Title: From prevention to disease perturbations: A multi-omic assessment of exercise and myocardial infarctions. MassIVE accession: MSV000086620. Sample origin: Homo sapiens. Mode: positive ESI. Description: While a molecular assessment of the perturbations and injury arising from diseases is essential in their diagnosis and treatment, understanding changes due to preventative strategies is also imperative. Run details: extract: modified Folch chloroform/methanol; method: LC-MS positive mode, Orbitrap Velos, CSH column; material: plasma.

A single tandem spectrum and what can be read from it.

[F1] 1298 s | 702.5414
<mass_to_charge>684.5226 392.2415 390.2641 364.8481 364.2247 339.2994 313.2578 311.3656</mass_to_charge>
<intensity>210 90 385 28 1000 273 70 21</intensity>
Likely formula C39H76NO7P ([M+H]+, ion C39H77NO7P+). Likely class: Glycerophospholipids. This scan alone may not settle the call.
Assigned peaks: 364.2247: C17H35NO5P+
